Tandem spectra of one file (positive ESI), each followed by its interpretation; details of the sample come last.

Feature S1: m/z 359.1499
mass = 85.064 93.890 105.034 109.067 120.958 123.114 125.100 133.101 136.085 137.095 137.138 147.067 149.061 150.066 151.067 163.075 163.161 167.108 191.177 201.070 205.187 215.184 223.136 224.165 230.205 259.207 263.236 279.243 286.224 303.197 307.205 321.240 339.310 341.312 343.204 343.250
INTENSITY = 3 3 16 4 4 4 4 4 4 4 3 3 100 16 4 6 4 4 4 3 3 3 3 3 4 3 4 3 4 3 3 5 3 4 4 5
annotation = - - [C7H5O+] [C7H9O+] - - - [C10H13+] - - - - [C9H9O2+] - - [C10H11O2+] - [C10H15O2+] - - - - - - - - - - - - - - - - - -
Interpretation: C20H23O6+; most likely C20H22O6 as [M+H]+. No structure assigned. tR 330 s.
Chance of each structure for C20H22O6 [M+H]+: Triethylene glycol dibenzoate, O=C(OCCOCCOCCOC(=O)c1ccccc1)c1ccccc1 43%; not listed 57%

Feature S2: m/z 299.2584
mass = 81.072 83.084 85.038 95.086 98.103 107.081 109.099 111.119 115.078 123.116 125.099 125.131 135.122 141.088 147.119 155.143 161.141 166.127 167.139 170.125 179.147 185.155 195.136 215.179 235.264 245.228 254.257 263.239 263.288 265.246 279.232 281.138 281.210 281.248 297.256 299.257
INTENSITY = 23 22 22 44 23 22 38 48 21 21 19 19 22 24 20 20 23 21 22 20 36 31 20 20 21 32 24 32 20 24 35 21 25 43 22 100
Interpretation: Ion formula probably C18H35O3+. tR 329 s.

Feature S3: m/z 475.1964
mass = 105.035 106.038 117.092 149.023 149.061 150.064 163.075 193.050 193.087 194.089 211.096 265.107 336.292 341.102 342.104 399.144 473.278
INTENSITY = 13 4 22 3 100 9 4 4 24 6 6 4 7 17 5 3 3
annotation = [C7H5O+] - [C6H13O2+] - [C9H9O2+] - - [C10H9O4+] [C11H13O3+] - - [C14H17O5+] - [C19H17O6+] - - -
Interpretation: C25H31O9+; most likely C25H30O9 as [M+H]+. No structure assigned. tR 305 s.

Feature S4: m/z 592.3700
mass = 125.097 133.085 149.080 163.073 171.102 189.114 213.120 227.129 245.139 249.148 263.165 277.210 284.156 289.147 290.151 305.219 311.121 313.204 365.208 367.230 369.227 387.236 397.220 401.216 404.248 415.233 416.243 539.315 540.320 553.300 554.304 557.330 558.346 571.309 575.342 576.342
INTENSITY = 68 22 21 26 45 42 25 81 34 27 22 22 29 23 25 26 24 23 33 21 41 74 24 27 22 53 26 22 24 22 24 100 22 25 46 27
annotation = [C8H13O+] [C6H13O3+] [C6H13O4+] - [C9H15O3+] [C9H17O4+] - [C12H19O4+] [C12H21O5+] - [C16H23O3+] - - [C17H21O4+] - - - [C17H29O5+] - - [C20H33O6+] - - [C20H33O8+] - [C21H35O8+] - - [C28H46NO9+ (loss of CH8O2)] - - - - - [C29H51O11+ (loss of NH3)] [C28H50NO11+ (loss of CH4)]
Interpretation: The ion is C29H54NO11+. This scan alone may not settle the call. tR 312 s.

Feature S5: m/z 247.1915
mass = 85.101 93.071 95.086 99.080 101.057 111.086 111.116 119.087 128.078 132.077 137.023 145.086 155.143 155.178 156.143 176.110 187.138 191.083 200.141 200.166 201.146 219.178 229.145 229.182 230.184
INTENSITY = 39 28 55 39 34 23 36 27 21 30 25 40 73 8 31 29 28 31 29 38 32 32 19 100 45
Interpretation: A weak lead: MG 10:0, C13H26O4, [M+H]+. tR 304 s.

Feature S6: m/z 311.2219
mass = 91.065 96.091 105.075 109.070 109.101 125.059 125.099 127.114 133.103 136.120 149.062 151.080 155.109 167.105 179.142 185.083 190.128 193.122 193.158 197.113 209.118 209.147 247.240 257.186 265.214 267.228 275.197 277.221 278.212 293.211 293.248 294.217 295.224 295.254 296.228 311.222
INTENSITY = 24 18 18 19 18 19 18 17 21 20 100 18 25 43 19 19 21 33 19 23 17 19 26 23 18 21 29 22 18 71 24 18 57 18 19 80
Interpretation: Ion formula probably C18H31O4+. This scan alone may not settle the call. tR 332 s.

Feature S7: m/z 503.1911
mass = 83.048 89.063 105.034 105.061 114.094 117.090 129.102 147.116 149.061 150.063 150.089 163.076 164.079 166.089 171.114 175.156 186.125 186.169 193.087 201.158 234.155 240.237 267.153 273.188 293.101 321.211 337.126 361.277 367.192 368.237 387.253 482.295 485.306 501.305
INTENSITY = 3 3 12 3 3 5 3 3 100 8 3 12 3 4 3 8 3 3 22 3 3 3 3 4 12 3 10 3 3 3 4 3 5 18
annotation = - - [C7H5O+] - - [C6H13O2+] - - [C9H9O2+] - - [C10H11O2+] - - - - - - [C11H13O3+] - - - - [C18H25O2+] - - [C24H17O2+] - - - - - - -
Interpretation: C26H31O10+; most likely C26H30O10 as [M+H]+. No structure assigned. This scan alone may not settle the call. tR 334 s.
Chance of each structure for C26H30O10 [M+H]+: O=C(CCC(=O)OCCOCCOC(=O)c1ccccc1)OCCOCCOC(=O)c1ccccc1 (in silico) 20%; not listed 80%

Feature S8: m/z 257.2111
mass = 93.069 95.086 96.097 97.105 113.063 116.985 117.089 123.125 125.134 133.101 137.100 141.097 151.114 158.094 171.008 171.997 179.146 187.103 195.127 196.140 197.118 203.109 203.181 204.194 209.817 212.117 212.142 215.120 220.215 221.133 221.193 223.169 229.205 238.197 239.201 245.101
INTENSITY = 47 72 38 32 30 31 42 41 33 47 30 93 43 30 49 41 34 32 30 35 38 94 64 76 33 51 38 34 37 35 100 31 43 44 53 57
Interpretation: Precursor loses H2O to 239.201, 3 H2O to 203.181. Fragments with one fitting formula: 125.134 C9H17+. tR 314 s.

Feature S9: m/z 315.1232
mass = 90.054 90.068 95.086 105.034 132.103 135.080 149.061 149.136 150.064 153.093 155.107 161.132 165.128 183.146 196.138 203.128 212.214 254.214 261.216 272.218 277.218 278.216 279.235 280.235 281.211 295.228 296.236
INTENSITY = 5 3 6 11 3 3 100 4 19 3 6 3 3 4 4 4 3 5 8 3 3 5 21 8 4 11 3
annotation = - - [C7H11+] [C7H5O+] - - [C9H9O2+] - - - - - - - - - - - - - - - - - - - -
Interpretation: C18H19O5+; most likely C18H18O5 as [M+H]+. No structure assigned. This scan alone may not settle the call. tR 317 s.
Chance of each structure for C18H18O5 [M+H]+: Diethylene glycol dibenzoate, O=C(OCCOCCOC(=O)c1ccccc1)c1ccccc1 30%; not listed 70%

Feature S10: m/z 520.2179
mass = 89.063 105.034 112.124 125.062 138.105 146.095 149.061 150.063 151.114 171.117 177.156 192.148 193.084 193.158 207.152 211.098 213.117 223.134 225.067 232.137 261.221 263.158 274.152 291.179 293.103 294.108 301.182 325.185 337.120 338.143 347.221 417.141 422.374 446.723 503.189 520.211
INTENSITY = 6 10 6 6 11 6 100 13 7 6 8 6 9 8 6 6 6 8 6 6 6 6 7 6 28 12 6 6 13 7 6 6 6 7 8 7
annotation = - [C7H5O+] - [C7H9O2+] - - [C9H9O2+] - [C10H15O+] [C13H15+] - - - - - [C11H15O4+] - [C13H19O3+] - [C14H18NO2+] - - - [C21H23O+] [C15H17O6+] - [C19H25O3+] - - [C20H20NO4+] - [C25H21O6+] - - - -
Interpretation: C26H34NO10+; most likely C26H30O10 as [M+NH4]+. No structure assigned. This scan alone may not settle the call. tR 335 s.
Chance of each structure for C26H30O10 [M+NH4]+: O=C(CCC(=O)OCCOCCOC(=O)c1ccccc1)OCCOCCOC(=O)c1ccccc1 (in silico) 19%; not listed 81%

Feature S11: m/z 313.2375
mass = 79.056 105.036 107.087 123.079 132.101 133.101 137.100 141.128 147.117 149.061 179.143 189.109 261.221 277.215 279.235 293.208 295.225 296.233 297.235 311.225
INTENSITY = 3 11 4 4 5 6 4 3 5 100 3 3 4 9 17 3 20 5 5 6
annotation = - [C7H5O+] [C8H11+] - - [C10H13+] - - [C11H15+] [C9H9O2+] - - - - - - - - - -
Interpretation: The ion is C18H33O4+. This scan alone may not settle the call. tR 313 s.

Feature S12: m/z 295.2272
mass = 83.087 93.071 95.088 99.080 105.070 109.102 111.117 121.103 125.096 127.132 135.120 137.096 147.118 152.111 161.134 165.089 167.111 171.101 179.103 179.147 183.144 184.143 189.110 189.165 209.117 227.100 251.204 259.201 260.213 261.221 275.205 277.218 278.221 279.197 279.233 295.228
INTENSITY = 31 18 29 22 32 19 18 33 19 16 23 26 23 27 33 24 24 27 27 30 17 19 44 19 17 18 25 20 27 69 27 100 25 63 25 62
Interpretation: Ion formula probably C18H31O3+. tR 302 s.

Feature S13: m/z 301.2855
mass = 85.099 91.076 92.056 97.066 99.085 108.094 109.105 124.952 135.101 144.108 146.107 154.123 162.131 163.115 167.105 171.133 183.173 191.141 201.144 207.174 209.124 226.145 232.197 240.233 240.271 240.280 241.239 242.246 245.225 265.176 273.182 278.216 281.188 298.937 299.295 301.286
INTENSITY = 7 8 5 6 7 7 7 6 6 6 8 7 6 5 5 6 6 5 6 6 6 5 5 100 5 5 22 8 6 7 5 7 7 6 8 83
annotation = - [C4H11O2+] - [C6H9O+] - - - - - - - [C9H16NO+] - [C11H15O+] - - - - - - - - - [C15H30NO+ (loss of C2H7NO)] [C16H34N+ (loss of CH3NO2)] - - - [C13H29N2O2+ (loss of C4H8)] - - - - - - [precursor]
Interpretation: Ion formula probably C17H37N2O2+. tR 309 s.
Chance of each structure for C17H36N2O2 [M+H]+: lauramidopropyl dimethylamine oxide, CCCCCCCCCCCC(=O)NCCC[N+](C)(C)[O-] 30%; N-[3-(2-hydroxyethylamino)propyl]dodecanamide, CCCCCCCCCCCC(=O)NCCCNCCO 4%; N-[3-(1-hydroxyethylamino)propyl]dodecanamide, CCCCCCCCCCCC(=O)NCCCNC(C)O 3%; not listed 63%

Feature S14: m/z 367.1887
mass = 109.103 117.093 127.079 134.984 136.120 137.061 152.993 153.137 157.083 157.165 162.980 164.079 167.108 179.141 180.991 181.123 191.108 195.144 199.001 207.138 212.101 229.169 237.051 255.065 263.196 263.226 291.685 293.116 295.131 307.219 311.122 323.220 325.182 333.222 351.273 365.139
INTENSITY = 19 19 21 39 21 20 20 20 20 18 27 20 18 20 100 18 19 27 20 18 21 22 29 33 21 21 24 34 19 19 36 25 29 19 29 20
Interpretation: Ion formula probably C16H32O7P+. This scan alone may not settle the call. tR 312 s.

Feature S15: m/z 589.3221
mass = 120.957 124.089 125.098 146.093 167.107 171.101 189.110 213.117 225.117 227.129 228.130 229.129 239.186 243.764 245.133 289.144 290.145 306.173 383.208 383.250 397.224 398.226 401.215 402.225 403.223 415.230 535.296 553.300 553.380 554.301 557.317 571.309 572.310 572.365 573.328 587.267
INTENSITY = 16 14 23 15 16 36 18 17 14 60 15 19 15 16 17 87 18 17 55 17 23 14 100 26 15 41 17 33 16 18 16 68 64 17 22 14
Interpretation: The ion is C29H49O12+. This scan alone may not settle the call. tR 308 s.

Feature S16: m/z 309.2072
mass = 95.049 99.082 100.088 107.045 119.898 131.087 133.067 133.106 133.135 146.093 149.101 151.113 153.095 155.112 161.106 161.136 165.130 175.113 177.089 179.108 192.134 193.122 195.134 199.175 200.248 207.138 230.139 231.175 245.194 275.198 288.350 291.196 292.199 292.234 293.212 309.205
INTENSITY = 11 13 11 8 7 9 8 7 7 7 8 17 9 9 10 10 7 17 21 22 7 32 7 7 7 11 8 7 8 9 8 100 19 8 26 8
annotation = [C6H7O+] [C6H11O+] - - - [C10H11+] [C9H9O+] - - - - [C10H15O+] - - - - [C11H17O+] [C12H15O+] - [C11H15O2+] - - - - - [C13H19O2+] - [C16H23O+ (loss of C2H6O3)] [C17H25O+ (loss of CH2O2 + H2O)] - - [C18H27O3+ (loss of H2O)] - - - [precursor]
Interpretation: Likely the lipid FA 18:4;O2 (C18H28O4, [M+H]+). tR 319 s.

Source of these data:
Source: Homo sapiens
MS platform: maXis
Preparation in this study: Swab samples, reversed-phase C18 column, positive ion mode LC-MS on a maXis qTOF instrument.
Sample: method: C18 column, positive mode, maXis; material: skin swab, chest
Study: Surferbiome Morocco
